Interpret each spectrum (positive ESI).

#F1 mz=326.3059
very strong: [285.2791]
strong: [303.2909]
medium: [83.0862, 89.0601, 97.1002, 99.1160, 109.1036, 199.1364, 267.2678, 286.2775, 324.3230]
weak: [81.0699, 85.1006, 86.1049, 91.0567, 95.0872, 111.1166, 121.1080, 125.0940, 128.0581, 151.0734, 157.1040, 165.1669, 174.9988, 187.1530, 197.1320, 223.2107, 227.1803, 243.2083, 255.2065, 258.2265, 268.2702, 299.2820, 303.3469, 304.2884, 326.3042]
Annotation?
Ion formula probably C20H40NO2+. Confidence 0.83. RT 436 s.

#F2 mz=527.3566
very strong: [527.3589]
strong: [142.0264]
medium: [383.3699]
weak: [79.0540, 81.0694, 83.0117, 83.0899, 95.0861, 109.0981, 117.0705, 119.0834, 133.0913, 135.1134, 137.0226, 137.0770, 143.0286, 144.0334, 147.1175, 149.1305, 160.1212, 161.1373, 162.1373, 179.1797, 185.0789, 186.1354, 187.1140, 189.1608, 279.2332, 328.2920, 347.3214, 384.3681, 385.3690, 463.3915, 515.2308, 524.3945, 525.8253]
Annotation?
Small ions: 95.0861 C7H11+, 81.0694 C6H9+. RT 386 s.

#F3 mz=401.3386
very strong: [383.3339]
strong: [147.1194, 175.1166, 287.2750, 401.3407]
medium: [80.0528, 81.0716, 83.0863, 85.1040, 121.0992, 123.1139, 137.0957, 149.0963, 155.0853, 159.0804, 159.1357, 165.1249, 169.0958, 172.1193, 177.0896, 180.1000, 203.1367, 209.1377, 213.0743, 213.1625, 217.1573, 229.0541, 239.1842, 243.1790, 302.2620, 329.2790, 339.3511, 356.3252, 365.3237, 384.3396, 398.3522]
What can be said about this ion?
Ion formula C27H45O2+; adduct and structure open. A better scan would help confirm this. Some main peaks are unassigned, so the spectrum may be mixed. RT 442 s.

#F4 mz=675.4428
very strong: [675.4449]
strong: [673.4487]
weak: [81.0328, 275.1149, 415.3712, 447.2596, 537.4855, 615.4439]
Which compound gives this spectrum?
Ion formula probably C34H68KO10+. Another ion of the same compound would help confirm this. RT 380 s.

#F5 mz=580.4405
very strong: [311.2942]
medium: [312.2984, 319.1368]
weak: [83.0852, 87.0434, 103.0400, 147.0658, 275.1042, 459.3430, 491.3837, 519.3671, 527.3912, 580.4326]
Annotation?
[M+NH4]+ of C30H58O9; a weak lead is CCCCCCCCCCCCCCCCCC(=O)OCCOCCOCCOCCOCCOCC(=O)O or something close to it. Confidence 0.66. RT 387 s.
Candidates for C30H58O9 [M+NH4]+, with the chance of each: CCCCCCCCCCCCCCCCCC(=O)OCCOCCOCCOCCOCCOCC(=O)O 0.66; not listed 0.34

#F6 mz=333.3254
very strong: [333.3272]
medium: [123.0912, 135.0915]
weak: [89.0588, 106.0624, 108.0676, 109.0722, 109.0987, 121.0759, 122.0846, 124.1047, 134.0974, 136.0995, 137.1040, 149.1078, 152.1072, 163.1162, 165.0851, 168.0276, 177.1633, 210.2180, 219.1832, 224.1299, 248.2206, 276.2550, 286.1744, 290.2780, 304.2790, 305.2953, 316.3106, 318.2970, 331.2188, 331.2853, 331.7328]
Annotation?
C22H41N2+; most likely C22H40N2 as [M+H]+. No structure assigned. Confidence 0.78. RT 514 s.
Candidates for C22H40N2 [M+H]+, with the chance of each: 1-N,4-N-dioctylbenzene-1,4-diamine, CCCCCCCCNc1ccc(NCCCCCCCC)cc1 0.10; not listed 0.90

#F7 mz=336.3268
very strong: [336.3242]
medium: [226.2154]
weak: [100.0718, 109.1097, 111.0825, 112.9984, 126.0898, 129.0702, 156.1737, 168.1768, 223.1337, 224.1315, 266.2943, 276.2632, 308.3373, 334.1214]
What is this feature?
Small ions: 156.1737 C10H22N+, 129.0702 C10H9+. RT 465 s.

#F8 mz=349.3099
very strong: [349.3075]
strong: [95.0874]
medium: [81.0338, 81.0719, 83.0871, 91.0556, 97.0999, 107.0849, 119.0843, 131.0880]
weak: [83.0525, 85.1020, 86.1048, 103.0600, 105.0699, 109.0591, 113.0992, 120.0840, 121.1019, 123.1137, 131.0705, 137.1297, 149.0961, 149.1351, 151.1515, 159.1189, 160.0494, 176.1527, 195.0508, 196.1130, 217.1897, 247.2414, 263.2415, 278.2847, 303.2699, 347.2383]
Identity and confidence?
Ion formula C23H41O2+; adduct and structure open. A better scan would help confirm this. RT 371 s.

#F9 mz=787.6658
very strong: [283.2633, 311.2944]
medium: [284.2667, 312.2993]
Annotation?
[M+H]+ of C46H90O9; a weak lead is CCCCCCCCCCCCCCCCCC(=O)OCCOCCOCCOCCOCCOCCOC(=O)CCCCCCCCCCCCCCC or something close to it. Confidence 0.65. RT 495 s.
Candidates for C46H90O9 [M+H]+, with the chance of each: CCCCCCCCCCCCCCCCCC(=O)OCCOCCOCCOCCOCCOCCOC(=O)CCCCCCCCCCCCCCC 0.65; not listed 0.35

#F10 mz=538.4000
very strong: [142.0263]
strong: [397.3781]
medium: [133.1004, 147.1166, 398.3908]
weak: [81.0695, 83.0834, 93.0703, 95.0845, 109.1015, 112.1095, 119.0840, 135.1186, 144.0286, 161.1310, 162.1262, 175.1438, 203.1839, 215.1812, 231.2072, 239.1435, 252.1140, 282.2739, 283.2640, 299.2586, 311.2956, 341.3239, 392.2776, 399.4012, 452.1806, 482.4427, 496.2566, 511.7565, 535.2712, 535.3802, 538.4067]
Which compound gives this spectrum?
[M+H]+ of C31H56NO4P, probably CCC(CCC(C)C1CCC2C3CC=C4CC(OP(=O)(O)OCCN)CCC4(C)C3CCC12C)C(C)C. Class: Steroids and steroid derivatives. Confidence 0.72. RT 426 s.
Candidates for C31H56NO4P [M+H]+, with the chance of each: CCC(CCC(C)C1CCC2C3CC=C4CC(OP(=O)(O)OCCN)CCC4(C)C3CCC12C)C(C)C 0.72; not listed 0.28

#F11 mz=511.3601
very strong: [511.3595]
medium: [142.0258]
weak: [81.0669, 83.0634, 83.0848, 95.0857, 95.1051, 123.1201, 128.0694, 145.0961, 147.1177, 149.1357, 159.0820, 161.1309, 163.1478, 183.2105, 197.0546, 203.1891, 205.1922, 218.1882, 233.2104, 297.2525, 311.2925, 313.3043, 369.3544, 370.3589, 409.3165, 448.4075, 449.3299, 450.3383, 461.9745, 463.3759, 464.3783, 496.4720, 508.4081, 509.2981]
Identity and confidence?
Small ions: 163.1478 C12H19+, 95.0857 C7H11+, 83.0848 C6H11+. RT 429 s.

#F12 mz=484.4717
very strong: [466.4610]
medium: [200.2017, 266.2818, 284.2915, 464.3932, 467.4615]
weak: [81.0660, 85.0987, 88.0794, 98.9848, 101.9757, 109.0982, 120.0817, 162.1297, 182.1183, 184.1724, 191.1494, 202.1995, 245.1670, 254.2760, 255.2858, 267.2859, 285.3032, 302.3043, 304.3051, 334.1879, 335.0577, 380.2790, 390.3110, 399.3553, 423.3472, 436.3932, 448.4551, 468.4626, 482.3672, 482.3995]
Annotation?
Losses from the precursor: H2O to 466.4610. C30H62NO3+; most likely C30H61NO3 as [M+H]+. No structure assigned. A better scan would help confirm this. Confidence 0.74. RT 470 s.

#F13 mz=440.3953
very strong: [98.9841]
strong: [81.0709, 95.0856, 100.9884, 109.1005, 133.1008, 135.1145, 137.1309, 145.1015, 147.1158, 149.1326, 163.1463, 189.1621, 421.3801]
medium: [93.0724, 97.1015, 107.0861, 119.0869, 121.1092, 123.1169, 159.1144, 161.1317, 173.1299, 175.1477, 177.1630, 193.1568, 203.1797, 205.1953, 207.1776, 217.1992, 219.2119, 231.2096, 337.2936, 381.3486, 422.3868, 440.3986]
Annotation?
Small ions: 147.1158 C11H15+, 133.1008 C10H13+, 109.1005 C8H13+. RT 490 s.

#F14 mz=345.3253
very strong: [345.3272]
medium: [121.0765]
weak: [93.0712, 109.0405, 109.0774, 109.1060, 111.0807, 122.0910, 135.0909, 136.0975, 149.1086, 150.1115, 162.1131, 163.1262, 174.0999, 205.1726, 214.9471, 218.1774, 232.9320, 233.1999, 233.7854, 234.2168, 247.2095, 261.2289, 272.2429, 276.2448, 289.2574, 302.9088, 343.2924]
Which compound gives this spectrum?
Ion formula probably C23H41N2+. A better scan would help confirm this. RT 510 s.

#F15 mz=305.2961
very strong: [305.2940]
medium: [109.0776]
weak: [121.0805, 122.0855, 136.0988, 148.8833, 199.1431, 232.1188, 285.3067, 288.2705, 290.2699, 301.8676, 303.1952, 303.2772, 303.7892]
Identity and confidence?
Losses from the precursor: NH3 to 288.2705. Ion formula probably C20H37N2+. A better scan would help confirm this. RT 471 s.

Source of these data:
Organism or sample type: Homo sapiens
Instrument: maXis
Extract: 90% ethanol
Material: feces (swab extract)
Dataset: AMG 500 09202016
Keywords: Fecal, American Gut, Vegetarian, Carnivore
